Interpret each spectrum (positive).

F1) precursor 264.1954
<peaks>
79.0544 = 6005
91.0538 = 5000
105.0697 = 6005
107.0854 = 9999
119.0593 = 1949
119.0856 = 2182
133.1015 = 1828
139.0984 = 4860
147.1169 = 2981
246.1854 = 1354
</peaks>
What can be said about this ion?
Tentatively Hydroxy-alpha-sanshool, CC=CC=CC=CCCC=CC(=O)NCC(C)(C)O or a related isomer (C16H25NO2, [M+H]+). Estimated probability 0.58. Eluted at 342 s.
Peak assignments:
- 79.0544: C6H7+
- 91.0538: C7H7+
- 105.0697: C8H9+
- 107.0854: C8H11+
- 119.0856: C9H11+
- 133.1015: C10H13+
- 147.1169: C11H15+
- 246.1854: C16H24NO+ (loss of H2O)
Structure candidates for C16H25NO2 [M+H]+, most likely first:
- Hydroxy-alpha-sanshool, CC=CC=CC=CCCC=CC(=O)NCC(C)(C)O, p=0.58
- none of these, p=0.42

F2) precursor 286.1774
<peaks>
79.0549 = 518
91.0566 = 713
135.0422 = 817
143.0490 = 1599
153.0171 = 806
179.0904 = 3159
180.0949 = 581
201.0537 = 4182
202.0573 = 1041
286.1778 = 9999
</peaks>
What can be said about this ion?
Ion formula C16H25NNaO2+; adduct and structure open. This ion alone may not settle the call. Eluted at 347 s.

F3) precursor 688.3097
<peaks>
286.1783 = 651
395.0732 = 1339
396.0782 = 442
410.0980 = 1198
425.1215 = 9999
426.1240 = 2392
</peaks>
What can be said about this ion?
Tentative formulas, best first: C32H51NO13P+ (96% of fragment height). Assuming C32H51NO13P+: assigned ions: 425.1215 C16H26O11P+, 410.0980 C18H21NO8P+, 395.0732 C14H20O11P+, 286.1783 C11H29NO5P+. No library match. Eluted at 351 s.

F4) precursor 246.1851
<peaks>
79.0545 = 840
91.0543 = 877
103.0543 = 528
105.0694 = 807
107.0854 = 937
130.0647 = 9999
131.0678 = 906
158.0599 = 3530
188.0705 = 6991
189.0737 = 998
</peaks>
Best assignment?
Ion formula C16H24NO+; adduct and structure open. Much of the strong signal is not assigned to this ion. Eluted at 352 s.

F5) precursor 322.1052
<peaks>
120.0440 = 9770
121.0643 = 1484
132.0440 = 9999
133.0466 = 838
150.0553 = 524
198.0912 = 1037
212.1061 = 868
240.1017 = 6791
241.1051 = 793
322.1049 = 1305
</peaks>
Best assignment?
Ion C17H17NNaO4+, likely [M+Na]+ of C17H17NO4; structure open. This ion alone may not settle the call. Estimated probability 0.81. Eluted at 375 s.
Peak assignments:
- 120.0440: C7H6NO+
- 121.0643: C8H9O+
- 132.0440: C8H6NO+
- 150.0553: C8H8NO2+
- 198.0912: C13H12NO+
- 212.1061: C14H14NO+
- 240.1017: C15H14NO2+ (loss of C2H3NaO2)
- 322.1049: C17H17NNaO4+ precursor

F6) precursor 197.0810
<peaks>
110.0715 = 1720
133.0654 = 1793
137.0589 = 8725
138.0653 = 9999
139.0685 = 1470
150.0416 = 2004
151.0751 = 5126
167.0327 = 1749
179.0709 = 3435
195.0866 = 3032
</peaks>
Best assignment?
Ion formula C10H13O4+; adduct and structure open. Estimated probability 1.00. Eluted at 403 s.
Peak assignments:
- 133.0654: C9H9O+ (loss of CH2O2 + H2O)
- 137.0589: C8H9O2+ (loss of C2H4O2)
- 151.0751: C9H11O2+ (loss of CH2O2)
- 167.0327: C8H7O4+ (loss of C2H6)
- 179.0709: C10H11O3+ (loss of H2O)
Structure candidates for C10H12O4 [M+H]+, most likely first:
- Xanthoxylin, COc1cc(O)c(C(C)=O)c(OC)c1, p=0.38
- Hydroxypestalopyrone, COc1cc(C(C)=CCO)oc(=O)c1, p=0.04
- none of these, p=0.58

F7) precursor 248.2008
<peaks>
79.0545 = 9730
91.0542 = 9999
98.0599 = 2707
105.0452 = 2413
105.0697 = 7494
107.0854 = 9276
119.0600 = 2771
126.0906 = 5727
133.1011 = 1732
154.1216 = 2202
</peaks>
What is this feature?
Likely the lipid FA 12:4 amide of isobutylamine (C16H25NO, [M+H]+). Estimated probability 0.71. Eluted at 405 s.
Peak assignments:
- 79.0545: C6H7+
- 91.0542: C7H7+
- 98.0599: C5H8NO+
- 105.0697: C8H9+
- 107.0854: C8H11+
- 126.0906: C7H12NO+
- 133.1011: C10H13+
- 154.1216: C9H16NO+ (loss of C7H10)

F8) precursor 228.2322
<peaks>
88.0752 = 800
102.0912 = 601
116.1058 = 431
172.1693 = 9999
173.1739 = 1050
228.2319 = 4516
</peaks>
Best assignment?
Tentatively N-butyldecanamide, CCCCCCCCCC(=O)NCCCC or a related isomer (C14H29NO, [M+H]+). Class: Fatty Acyls. Estimated probability 0.50. Eluted at 424 s.
Peak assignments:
- 88.0752: C4H10NO+
- 102.0912: C5H12NO+
- 172.1693: C10H22NO+ (loss of C4H8)
- 228.2319: C14H30NO+ precursor
Structure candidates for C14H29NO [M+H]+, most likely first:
- N-butyldecanamide, CCCCCCCCCC(=O)NCCCC, p=0.23
- none of these, p=0.77

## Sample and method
Source given for the study: food metagenome
Acquired on: maXis
Sample: extract: ethanol-water (19:1); setting: solid material, frozen; food category: food_source_plant; method: C18 reverse phase UHPLC, ESI positive, Bruker maXis impact HD; material: Other_vegetables_spices_mix_NFS
Data set: GFOP - Food - Beverage - Data set 1
